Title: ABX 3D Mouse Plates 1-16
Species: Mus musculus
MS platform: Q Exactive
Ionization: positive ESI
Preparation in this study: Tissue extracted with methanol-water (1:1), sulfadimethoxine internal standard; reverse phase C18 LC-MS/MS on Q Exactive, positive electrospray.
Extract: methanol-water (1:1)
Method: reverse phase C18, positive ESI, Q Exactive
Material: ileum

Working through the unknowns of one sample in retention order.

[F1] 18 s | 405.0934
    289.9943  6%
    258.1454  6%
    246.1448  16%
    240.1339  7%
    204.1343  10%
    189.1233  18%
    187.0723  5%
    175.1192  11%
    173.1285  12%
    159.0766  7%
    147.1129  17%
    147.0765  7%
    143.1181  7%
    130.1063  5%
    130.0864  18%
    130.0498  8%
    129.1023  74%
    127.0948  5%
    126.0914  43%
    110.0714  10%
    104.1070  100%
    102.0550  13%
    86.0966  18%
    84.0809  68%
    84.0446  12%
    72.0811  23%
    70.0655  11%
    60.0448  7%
Small ions: 159.0766 C6H11N2O3+, 147.1129 C6H15N2O2+, 147.0765 C5H11N2O3+, 143.1181 C7H15N2O+, 130.0864 C6H12NO2+, 130.0498 C5H8NO3+, 129.1023 C6H13N2O+, 126.0914 C7H12NO+, 110.0714 C5H8N3+, 104.1070 C5H14NO+, 102.0550 C4H8NO2+, 86.0966 C5H12N+, 84.0809 C5H10N+, 84.0446 C4H6NO+, 72.0811 C4H10N+, 70.0655 C4H8N+, 60.0448 C2H6NO+.

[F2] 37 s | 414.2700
    414.2732  32% [precursor]
    244.1664  3%
    229.1548  9% [C11H21N2O3+]
    217.1184  3%
    187.1082  24% [C8H15N2O3+]
    183.1492  8% [C10H19N2O+]
    173.0923  7% [C7H13N2O3+]
    169.0973  4% [C8H13N2O2+]
    155.0816  37% [C7H11N2O2+]
    147.1131  13% [C6H15N2O2+]
    141.1023  4%
    136.0757  8% [C8H10NO+]
    130.0865  10% [C6H12NO2+]
    129.1024  50% [C6H13N2O+]
    127.0865  32% [C6H11N2O+]
    116.0706  7% [C5H10NO2+]
    110.0713  14% [C5H8N3+]
    102.0551  8% [C4H8NO2+]
    87.0553  3%
    86.0965  29% [C5H12N+]
    84.0809  47% [C5H10N+]
    84.0445  10% [C4H6NO+]
    74.0602  3%
    72.0811  28% [C4H10N+]
    70.0655  100% [C4H8N+]
Ion C19H36N5O5+, likely [M+H]+ of C19H35N5O5; structure open. (p = 0.87)

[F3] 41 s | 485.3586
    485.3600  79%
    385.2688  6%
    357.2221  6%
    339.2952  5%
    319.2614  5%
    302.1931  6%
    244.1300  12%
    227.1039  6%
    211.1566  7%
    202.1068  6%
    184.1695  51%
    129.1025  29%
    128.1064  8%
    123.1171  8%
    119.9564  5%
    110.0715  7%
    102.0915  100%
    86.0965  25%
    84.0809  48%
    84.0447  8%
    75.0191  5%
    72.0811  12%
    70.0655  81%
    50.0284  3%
Candidate ion formulas, none certain: C26H49N2O6+ 0.70. Assuming C26H49N2O6+: assigned ions: 385.2688 C20H37N2O5+, 227.1039 C10H15N2O4+, 202.1068 C9H16NO4+, 184.1695 C11H22NO+, 129.1025 C6H13N2O+, 128.1064 C7H14NO+, 123.1171 C9H15+, 102.0915 C5H12NO+, 86.0965 C5H12N+, 84.0809 C5H10N+, 84.0447 C4H6NO+, 72.0811 C4H10N+, 70.0655 C4H8N+.
